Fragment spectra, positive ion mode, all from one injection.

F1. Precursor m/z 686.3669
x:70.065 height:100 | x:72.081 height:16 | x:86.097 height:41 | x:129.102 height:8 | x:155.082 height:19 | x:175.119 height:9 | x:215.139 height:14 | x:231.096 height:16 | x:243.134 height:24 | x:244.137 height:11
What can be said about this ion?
Small ions: 86.097 C5H12N+, 72.081 C4H10N+, 70.065 C4H8N+. Often a marker: 86.097 (leucine or isoleucine immonium), 70.065 (proline immonium); isomers are possible. tR 4.7 min.

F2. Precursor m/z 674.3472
x:70.065 height:100 id:C4H8N+ | x:72.081 height:4 id:C4H10N+ | x:86.097 height:12 id:C5H12N+ | x:115.087 height:5 id:C5H11N2O+ | x:120.081 height:22 id:C8H10N+ | x:173.093 height:6 id:C7H13N2O3+ | x:183.149 height:7 id:C10H19N2O+ | x:217.134 height:15 id:C13H17N2O+ | x:226.119 height:7 id:C10H16N3O3+ | x:245.130 height:7 id:C14H17N2O2+
Which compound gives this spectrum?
[M+H]+ of C32H47N7O9; a weak lead is CC(C)C(NC(=O)C(CO)NC(=O)C(CCC(N)=O)NC(=O)C1CCCN1C(=O)C1CCCN1C(=O)C(N)Cc1ccccc1)C(=O)O or something close to it. Estimated probability 0.68. tR 4.7 min.
Ranked candidates for C32H47N7O9 [M+H]+: 0.68 CC(C)C(NC(=O)C(CO)NC(=O)C(CCC(N)=O)NC(=O)C1CCCN1C(=O)C1CCCN1C(=O)C(N)Cc1ccccc1)C(=O)O; 0.32 not listed

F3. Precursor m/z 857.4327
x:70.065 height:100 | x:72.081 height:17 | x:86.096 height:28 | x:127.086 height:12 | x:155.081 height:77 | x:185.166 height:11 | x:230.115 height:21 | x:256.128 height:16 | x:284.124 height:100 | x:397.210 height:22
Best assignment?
Small ions: 86.096 C5H12N+, 72.081 C4H10N+, 70.065 C4H8N+. Often a marker: 86.096 (leucine or isoleucine immonium), 70.065 (proline immonium); isomers are possible. tR 4.7 min.

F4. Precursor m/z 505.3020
x:70.065 height:65 id:C4H8N+ | x:86.097 height:8 id:C5H12N+ | x:136.076 height:16 id:C8H10NO+ | x:183.149 height:4 id:C10H19N2O+ | x:229.155 height:100 id:C11H21N2O3+ | x:249.160 height:9 id:C14H21N2O2+ | x:277.155 height:2
What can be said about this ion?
[M+H]+ of C26H40N4O6; a weak lead is CCC(C)C(NC(=O)C1CCCN1C(=O)C(NC(=O)C(N)Cc1ccc(O)cc1)C(C)CC)C(=O)O or something close to it. Estimated probability 0.53. tR 4.8 min.

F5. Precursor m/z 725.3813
x:70.065 height:100 id:C4H8N+ | x:72.081 height:8 id:C4H10N+ | x:86.097 height:19 id:C5H12N+ | x:91.888 height:11 | x:167.082 height:7 id:C8H11N2O2+ | x:183.149 height:36 id:C10H19N2O+ | x:195.076 height:7 id:C9H11N2O3+ | x:211.144 height:18 id:C11H19N2O2+ | x:212.103 height:53 id:C9H14N3O3+ | x:286.176 height:42
Identity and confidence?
Ion formula probably C32H53N8O11+. Estimated probability 0.79. tR 4.8 min.

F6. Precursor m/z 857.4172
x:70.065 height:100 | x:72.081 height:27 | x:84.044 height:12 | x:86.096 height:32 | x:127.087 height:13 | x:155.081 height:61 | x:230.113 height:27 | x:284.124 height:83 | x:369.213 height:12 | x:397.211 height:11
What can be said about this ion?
Small ions: 86.096 C5H12N+, 84.044 C4H6NO+, 72.081 C4H10N+, 70.065 C4H8N+. Often a marker: 86.096 (leucine or isoleucine immonium), 70.065 (proline immonium); isomers are possible. tR 4.8 min.

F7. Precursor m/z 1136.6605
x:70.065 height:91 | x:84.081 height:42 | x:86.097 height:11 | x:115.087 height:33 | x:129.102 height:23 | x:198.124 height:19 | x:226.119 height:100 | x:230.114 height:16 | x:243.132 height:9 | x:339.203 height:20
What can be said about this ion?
Small ions: 115.087 C5H11N2O+, 86.097 C5H12N+, 84.081 C5H10N+, 70.065 C4H8N+. Often a marker: 84.081 (lysine or pipecolate immonium), 70.065 (proline immonium); isomers are possible. tR 4.8 min.

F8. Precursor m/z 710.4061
x:70.065 height:62 id:C4H8N+ | x:72.081 height:100 id:C4H10N+ | x:86.097 height:45 id:C5H12N+ | x:127.087 height:19 id:C6H11N2O+ | x:155.082 height:18 id:C7H11N2O2+ | x:169.134 height:20 id:C9H17N2O+ | x:209.092 height:13 id:C10H13N2O3+ | x:215.139 height:65 id:C10H19N2O3+ | x:272.161 height:16 | x:280.165 height:13 id:C14H22N3O3+
Identity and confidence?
[M+H]+ of C33H55N7O10; probably CC(C)CC(NC(=O)C(NC(=O)C1CCCN1C(=O)C(N)CCC(=O)O)C(C)C)C(=O)NCC(=O)N1CCCC1C(=O)NC(C(=O)O)C(C)C or a near isomer. Estimated probability 0.74. tR 4.8 min.
Ranked candidates for C33H55N7O10 [M+H]+: 0.74 CC(C)CC(NC(=O)C(NC(=O)C1CCCN1C(=O)C(N)CCC(=O)O)C(C)C)C(=O)NCC(=O)N1CCCC1C(=O)NC(C(=O)O)C(C)C; 0.26 not listed

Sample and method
Acquired on: Q Exactive
Preparation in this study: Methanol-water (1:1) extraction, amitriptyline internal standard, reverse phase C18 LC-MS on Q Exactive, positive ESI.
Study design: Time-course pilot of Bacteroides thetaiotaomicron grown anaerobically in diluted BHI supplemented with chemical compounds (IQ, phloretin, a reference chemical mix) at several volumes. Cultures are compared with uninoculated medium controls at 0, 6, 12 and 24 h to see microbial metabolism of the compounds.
Run type: medium control
Medium: diluted BHI
Method: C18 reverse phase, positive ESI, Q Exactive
Time: 0 h
Setting: anaerobic
Extract: methanol-water (1:1)
Treatment: none (BHI only)
Project: Bacteroides thetaiotaomicron
Tags: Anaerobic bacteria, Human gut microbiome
